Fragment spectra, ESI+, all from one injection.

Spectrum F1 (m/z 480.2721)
58.0657 46 C3H8N+
67.0546 12 C5H7+
71.0859 17 C5H11+
81.0700 25 C6H9+
95.0855 34 C7H11+
99.0804 16 C6H11O+
107.0854 6 C8H11+
109.1012 23 C8H13+
119.0856 5 C9H11+
123.1169 11 C9H15+
127.1119 9 C8H15O+
135.1168 11 C10H15+
141.0908 67 C8H13O2+
153.1275 12 C10H17O+
156.0415 5 C8H7NNaO+
233.1896 5 C16H25O+
251.2005 27 C16H27O2+
325.2374 100 C19H33O4+ (C8H6NNaO lost)
Annotation?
Best ion formula, uncertain: C27H39NNaO5+. This ion alone may not settle the call. Observed at 4.7 min.

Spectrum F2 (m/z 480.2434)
58.0656 100
69.0338 39 C4H5O+
72.0810 5
76.0759 7
81.0701 9 C6H9+
87.0441 6 C4H7O2+
93.0698 6 C7H9+
95.0857 10 C7H11+
109.1012 7 C8H13+
121.1011 8 C9H13+
135.1167 6 C10H15+
139.1116 8 C9H15O+
155.0705 16 C8H11O3+
173.0810 5 C8H13O4+
205.1958 6 C15H25+
265.2165 6 C17H29O2+
325.2374 23 C19H33O4+ (C2H5NO7 lost)
339.2520 16
Annotation?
The ion is C21H38NO11+. A better scan would help confirm this. Observed at 4.9 min.

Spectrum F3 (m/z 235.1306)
67.0546 12 C5H7+ (C7H13NaO3 lost)
79.0543 12 C6H7+ (C6H13NaO3 lost)
81.0701 16 C6H9+ (C6H11NaO3 lost)
93.0699 41 C7H9+ (C5H11NaO3 lost)
95.0488 8 C6H7O+ (C6H13NaO2 lost)
95.0855 17 C7H11+ (C5H9NaO3 lost)
97.0652 7 C6H9O+ (C6H11NaO2 lost)
105.0700 7 C8H9+ (C4H11NaO3 lost)
107.0852 12 C8H11+ (C4H9NaO3 lost)
109.1011 8 C8H13+ (C4H7NaO3 lost)
119.0855 10 C9H11+ (C3H9NaO3 lost)
121.1015 15 C9H13+ (C3H7NaO3 lost)
133.1012 22 C10H13+ (C2H7NaO3 lost)
147.1168 10 C11H15+ (CH5NaO3 lost)
161.0963 8 C11H13O+ (CH7NaO2 lost)
217.1603 7
217.1934 8
235.1311 100 precursor
What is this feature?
Best ion formula, uncertain: C12H20NaO3+. A better scan would help confirm this. Observed at 4.8 min.

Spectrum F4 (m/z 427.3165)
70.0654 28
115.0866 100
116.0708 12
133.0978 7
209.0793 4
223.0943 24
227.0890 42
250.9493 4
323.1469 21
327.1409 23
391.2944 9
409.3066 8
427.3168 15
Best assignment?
Low-mass fragments fit 116.0708 C5H10NO2+, 115.0866 C5H11N2O+, 70.0654 C4H8N+. Commonly read as 70.0654 (proline immonium), though other structures fit. Observed at 4.7 min.

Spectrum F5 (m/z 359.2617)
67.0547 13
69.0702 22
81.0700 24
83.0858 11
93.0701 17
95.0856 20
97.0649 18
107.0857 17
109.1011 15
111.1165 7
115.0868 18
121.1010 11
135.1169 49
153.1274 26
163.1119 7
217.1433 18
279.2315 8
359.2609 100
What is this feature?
Low-mass fragments fit 153.1274 C10H17O+, 135.1169 C10H15+, 121.1010 C9H13+, 115.0868 C5H11N2O+, 111.1165 C8H15+, 109.1011 C8H13+, 107.0857 C8H11+, 97.0649 C6H9O+, 95.0856 C7H11+, 93.0701 C7H9+, 83.0858 C6H11+, 81.0700 C6H9+, 69.0702 C5H9+, 67.0547 C5H7+. Observed at 4.9 min.

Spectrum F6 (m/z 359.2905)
67.0545 11 C5H7+
69.0702 39 C5H9+
70.0655 22 C4H8N+
79.0543 11 C6H7+
81.0701 30 C6H9+
83.0855 14 C6H11+
93.0700 24 C7H9+
95.0856 34 C7H11+
97.0648 21 C6H9O+
107.0854 21 C8H11+
109.1011 20 C8H13+
115.0866 100 C5H11N2O+
116.0705 13 C5H10NO2+
121.1014 15 C9H13+
135.1168 73 C10H15+
153.1275 34 C10H17O+
217.1431 17 C11H21O4+ (C8H18N2 lost)
279.2319 13 C18H31O2+ (CH8N2O2 lost)
Identity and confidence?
Tentatively 3-hydroxytetradecanoyl ornithine, CCCCCCCCCCCC(O)CC(=O)NC(CCCN)C(=O)O or a related isomer (C19H38N2O4, [M+H]+). Observed at 4.9 min.
Chance of each structure for C19H38N2O4 [M+H]+: 3-hydroxytetradecanoyl ornithine, CCCCCCCCCCCC(O)CC(=O)NC(CCCN)C(=O)O 0.29 | something else 0.71

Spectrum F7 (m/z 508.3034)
86.0965 9 C5H12N+
104.1071 17 C5H14NO+
184.0734 100 C5H15NO4P+
293.2117 18 C18H29O3+
367.2486 26 C21H35O5+ (C3H12NO3P lost)
508.3045 8 precursor
Annotation?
Likely formula C24H46NO8P ([M+H]+, ion C24H47NO8P+). Likely class: Glycerophospholipids. A better scan would help confirm this. Observed at 4.8 min.

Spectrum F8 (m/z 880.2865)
56.0426 4
66.9691 4
109.0287 23 C6H5O2+
126.9433 5
127.0385 10 C6H7O3+
145.0285 15 C9H5O2+
169.0493 13 C8H9O4+
177.0547 100 C10H9O3+
345.0974 7 C18H17O7+
844.3615 6
Annotation?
Tentatively COc1cc(C=CC(=O)OCC2OC(COC(C)=O)(OC3OC(COC(C)=O)C(O)C(OC(C)=O)C3OC(C)=O)C(OC(=O)C=Cc3ccc(O)c(OC)c3)C2O)ccc1O or a related isomer (C40H46O21, [M+NH4]+). Observed at 4.8 min.
Chance of each structure for C40H46O21 [M+NH4]+: COc1cc(C=CC(=O)OCC2OC(COC(C)=O)(OC3OC(COC(C)=O)C(OC(C)=O)C(O)C3OC(C)=O)C(OC(=O)C=Cc3ccc(O)c(OC)c3)C2O)ccc1O 0.30 | COc1cc(C=CC(=O)OCC2OC(COC(C)=O)(OC3OC(COC(C)=O)C(O)C(OC(C)=O)C3OC(C)=O)C(OC(=O)C=Cc3ccc(O)c(OC)c3)C2O)ccc1O 0.19 | COc1cc(C=CC(=O)OCC2OC(COC(C)=O)(OC3OC(COC(C)=O)C(OC(C)=O)C(OC(C)=O)C3O)C(OC(=O)C=Cc3ccc(O)c(OC)c3)C2O)ccc1O 0.09 | something else 0.42

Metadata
Source given for the study: environmental samples
Acquired on: Q Exactive
Study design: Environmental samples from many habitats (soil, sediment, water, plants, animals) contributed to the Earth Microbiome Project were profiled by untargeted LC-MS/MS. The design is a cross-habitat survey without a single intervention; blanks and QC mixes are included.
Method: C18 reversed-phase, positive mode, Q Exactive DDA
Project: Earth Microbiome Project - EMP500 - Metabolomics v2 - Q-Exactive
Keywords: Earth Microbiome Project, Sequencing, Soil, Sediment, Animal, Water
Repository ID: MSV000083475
